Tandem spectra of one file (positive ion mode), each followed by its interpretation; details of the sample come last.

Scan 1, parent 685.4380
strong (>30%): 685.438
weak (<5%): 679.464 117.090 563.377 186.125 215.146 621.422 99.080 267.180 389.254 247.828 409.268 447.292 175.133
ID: Best ion formula, uncertain: C42H63NaO4P+. This ion alone may not settle the call. It comes off at 10.3 min.

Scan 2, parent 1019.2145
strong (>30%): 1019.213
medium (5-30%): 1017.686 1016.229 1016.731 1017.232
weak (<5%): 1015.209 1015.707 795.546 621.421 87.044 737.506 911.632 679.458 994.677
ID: Fragments with one fitting formula: 87.044 C4H7O2+. It comes off at 10.3 min.

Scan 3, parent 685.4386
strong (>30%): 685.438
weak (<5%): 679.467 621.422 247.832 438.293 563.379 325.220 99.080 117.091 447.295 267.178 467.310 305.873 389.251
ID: Best ion formula, uncertain: C42H63NaO4P+. This ion alone may not settle the call. It comes off at 10.3 min.

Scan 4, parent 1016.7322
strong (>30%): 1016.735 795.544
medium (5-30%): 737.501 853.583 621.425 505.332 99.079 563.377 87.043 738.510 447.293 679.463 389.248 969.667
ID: Fragments with one fitting formula: 87.043 C4H7O2+. It comes off at 10.3 min.

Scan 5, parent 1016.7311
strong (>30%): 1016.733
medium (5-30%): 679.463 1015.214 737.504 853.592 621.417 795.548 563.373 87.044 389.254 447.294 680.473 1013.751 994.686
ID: Fragments with one fitting formula: 87.044 C4H7O2+. It comes off at 10.3 min.

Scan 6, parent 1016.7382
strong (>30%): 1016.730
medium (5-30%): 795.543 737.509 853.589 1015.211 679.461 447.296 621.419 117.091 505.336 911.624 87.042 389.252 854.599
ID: Fragments with one fitting formula: 117.091 C6H13O2+. It comes off at 10.3 min.

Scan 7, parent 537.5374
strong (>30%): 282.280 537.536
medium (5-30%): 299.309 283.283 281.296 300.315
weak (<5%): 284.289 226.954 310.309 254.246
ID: [M+H]+ of C34H68N2O2; a weak lead is N-[2-(hexadecanoylamino)ethyl]hexadecanamide, CCCCCCCCCCCCCCCC(=O)NCCNC(=O)CCCCCCCCCCCCCCC or something close to it. This scan alone may not settle the call. Confidence 0.69. It comes off at 10.4 min.
Candidates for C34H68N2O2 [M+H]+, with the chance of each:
- N-[2-(hexadecanoylamino)ethyl]hexadecanamide, CCCCCCCCCCCCCCCC(=O)NCCNC(=O)CCCCCCCCCCCCCCC: 0.69
- not listed: 0.31
Peak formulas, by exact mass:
- 281.296: C18H37N2+
- 282.280: C18H36NO+
- 537.536: precursor

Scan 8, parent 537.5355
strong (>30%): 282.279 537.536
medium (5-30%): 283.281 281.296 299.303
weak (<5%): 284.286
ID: [M+H]+ of C34H68N2O2; a weak lead is N-[2-(hexadecanoylamino)ethyl]hexadecanamide, CCCCCCCCCCCCCCCC(=O)NCCNC(=O)CCCCCCCCCCCCCCC or something close to it. This scan alone may not settle the call. Confidence 0.70. It comes off at 10.4 min.
Candidates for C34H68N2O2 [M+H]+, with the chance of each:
- N-[2-(hexadecanoylamino)ethyl]hexadecanamide, CCCCCCCCCCCCCCCC(=O)NCCNC(=O)CCCCCCCCCCCCCCC: 0.70
- not listed: 0.30
Peak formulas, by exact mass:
- 281.296: C18H37N2+
- 282.279: C18H36NO+
- 537.536: precursor

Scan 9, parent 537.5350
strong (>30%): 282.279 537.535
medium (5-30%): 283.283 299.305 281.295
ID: [M+H]+ of C34H68N2O2; a weak lead is N-[2-(hexadecanoylamino)ethyl]hexadecanamide, CCCCCCCCCCCCCCCC(=O)NCCNC(=O)CCCCCCCCCCCCCCC or something close to it. Class: Fatty Acyls. Confidence 0.68. It comes off at 10.4 min.
Candidates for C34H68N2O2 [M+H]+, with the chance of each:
- N-[2-(hexadecanoylamino)ethyl]hexadecanamide, CCCCCCCCCCCCCCCC(=O)NCCNC(=O)CCCCCCCCCCCCCCC: 0.68
- not listed: 0.32
Peak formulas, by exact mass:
- 281.295: C18H37N2+
- 282.279: C18H36NO+
- 299.305: C18H39N2O+
- 537.535: precursor

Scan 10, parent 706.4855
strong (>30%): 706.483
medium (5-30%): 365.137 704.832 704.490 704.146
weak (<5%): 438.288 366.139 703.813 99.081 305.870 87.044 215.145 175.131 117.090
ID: Fragments with one fitting formula: 99.081 C6H11O+, 87.044 C4H7O2+. It comes off at 10.5 min.

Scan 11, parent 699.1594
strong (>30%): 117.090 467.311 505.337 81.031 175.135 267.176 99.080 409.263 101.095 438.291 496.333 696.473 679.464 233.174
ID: No confident match or formula. It comes off at 10.5 min.

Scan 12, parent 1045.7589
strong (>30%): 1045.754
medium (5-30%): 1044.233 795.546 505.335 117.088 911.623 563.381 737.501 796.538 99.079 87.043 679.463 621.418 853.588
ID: Fragments with one fitting formula: 87.043 C4H7O2+. It comes off at 10.6 min.

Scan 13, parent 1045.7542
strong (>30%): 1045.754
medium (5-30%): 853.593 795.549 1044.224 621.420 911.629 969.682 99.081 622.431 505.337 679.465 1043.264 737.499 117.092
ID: Fragments with one fitting formula: 117.092 C6H13O2+, 99.081 C6H11O+. It comes off at 10.6 min.

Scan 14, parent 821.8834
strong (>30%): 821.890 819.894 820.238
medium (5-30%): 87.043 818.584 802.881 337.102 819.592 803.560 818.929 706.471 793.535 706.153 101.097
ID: Fragments with one fitting formula: 101.097 C6H13O+, 87.043 C4H7O2+. It comes off at 10.6 min.

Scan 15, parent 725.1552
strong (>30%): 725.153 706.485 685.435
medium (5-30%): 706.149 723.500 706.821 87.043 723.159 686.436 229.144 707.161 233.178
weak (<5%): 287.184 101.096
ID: Fragments with one fitting formula: 101.096 C6H13O+, 87.043 C4H7O2+. It comes off at 10.7 min.

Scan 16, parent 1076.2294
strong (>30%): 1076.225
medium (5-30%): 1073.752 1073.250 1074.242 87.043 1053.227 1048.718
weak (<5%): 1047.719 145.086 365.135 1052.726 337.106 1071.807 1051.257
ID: Fragments with one fitting formula: 145.086 C7H13O3+, 87.043 C4H7O2+. It comes off at 10.7 min.

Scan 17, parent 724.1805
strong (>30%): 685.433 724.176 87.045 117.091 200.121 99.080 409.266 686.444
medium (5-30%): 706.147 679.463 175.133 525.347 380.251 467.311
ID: Fragments with one fitting formula: 117.091 C6H13O2+. It comes off at 10.7 min.

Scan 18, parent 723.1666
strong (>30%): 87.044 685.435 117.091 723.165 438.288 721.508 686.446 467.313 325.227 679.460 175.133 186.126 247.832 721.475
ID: Fragments with one fitting formula: 117.091 C6H13O2+, 87.044 C4H7O2+. It comes off at 10.8 min.

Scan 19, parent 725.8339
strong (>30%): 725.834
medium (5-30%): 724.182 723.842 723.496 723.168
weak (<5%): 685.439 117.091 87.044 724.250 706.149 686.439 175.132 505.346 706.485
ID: Fragments with one fitting formula: 117.091 C6H13O2+, 87.044 C4H7O2+. It comes off at 10.8 min.

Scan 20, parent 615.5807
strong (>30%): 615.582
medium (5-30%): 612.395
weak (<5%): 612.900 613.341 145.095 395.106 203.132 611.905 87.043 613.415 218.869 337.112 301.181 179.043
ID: Best ion formula, uncertain: C38H76N2NaO2+. This ion alone may not settle the call. It comes off at 10.8 min.

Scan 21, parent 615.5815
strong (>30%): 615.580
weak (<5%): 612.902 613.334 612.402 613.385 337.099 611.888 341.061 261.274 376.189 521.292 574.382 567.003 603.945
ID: Best ion formula, uncertain: C38H76N2NaO2+. This ion alone may not settle the call. It comes off at 10.8 min.

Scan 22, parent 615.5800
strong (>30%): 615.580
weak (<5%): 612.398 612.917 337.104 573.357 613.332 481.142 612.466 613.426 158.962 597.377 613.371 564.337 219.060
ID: Best ion formula, uncertain: C38H76N2NaO2+. This ion alone may not settle the call. It comes off at 10.8 min.

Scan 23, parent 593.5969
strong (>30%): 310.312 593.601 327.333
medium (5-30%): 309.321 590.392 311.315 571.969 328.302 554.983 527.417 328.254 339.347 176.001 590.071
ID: Best ion formula, uncertain: C38H77N2O2+. It comes off at 10.8 min.

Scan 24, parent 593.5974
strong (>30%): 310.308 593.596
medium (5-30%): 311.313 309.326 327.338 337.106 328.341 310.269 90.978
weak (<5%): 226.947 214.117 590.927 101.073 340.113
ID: Ion formula C38H77N2O2+; adduct and structure open. This scan alone may not settle the call. It comes off at 10.9 min.

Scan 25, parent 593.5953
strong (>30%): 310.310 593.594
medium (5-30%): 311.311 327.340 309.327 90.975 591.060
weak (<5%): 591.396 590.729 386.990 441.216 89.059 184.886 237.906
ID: [M+H]+ of C38H76N2O2; a weak lead is CCCCCCCCCCCCCCCCCC(=O)NCCNC(=O)CCCCCCCCCCCCCCCCC or something close to it. This scan alone may not settle the call. Confidence 0.65. It comes off at 10.9 min.
Candidates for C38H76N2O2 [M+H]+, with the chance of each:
- CCCCCCCCCCCCCCCCCC(=O)NCCNC(=O)CCCCCCCCCCCCCCCCC: 0.65
- not listed: 0.35
Peak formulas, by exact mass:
- 309.327: C20H41N2+
- 310.310: C20H40NO+
- 593.594: precursor

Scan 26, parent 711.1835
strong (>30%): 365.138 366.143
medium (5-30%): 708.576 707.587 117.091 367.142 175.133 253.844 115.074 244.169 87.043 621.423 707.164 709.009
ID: Fragments with one fitting formula: 87.043 C4H7O2+. It comes off at 10.9 min.

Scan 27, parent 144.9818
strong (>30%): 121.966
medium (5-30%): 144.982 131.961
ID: Likely inorganic or metal-containing ion. Confidence 0.80. It comes off at 11.0 min.

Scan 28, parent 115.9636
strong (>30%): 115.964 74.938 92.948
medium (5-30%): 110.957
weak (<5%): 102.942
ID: Likely inorganic or metal-containing ion. Confidence 0.80. It comes off at 11.1 min.

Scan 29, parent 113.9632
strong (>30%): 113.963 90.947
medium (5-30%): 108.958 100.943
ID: Likely inorganic or metal-containing ion. Confidence 0.80. It comes off at 11.1 min.

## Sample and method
Sample origin: Homo sapiens
Mass spectrometer: maXis
Study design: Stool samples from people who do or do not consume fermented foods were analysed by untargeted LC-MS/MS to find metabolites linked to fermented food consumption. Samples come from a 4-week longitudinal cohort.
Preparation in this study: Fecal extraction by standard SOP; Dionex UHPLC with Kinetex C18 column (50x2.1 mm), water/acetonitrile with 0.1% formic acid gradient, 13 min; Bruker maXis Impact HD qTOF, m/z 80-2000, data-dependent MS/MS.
Run details: material: feces
Study: Danone fermentation study
Accession: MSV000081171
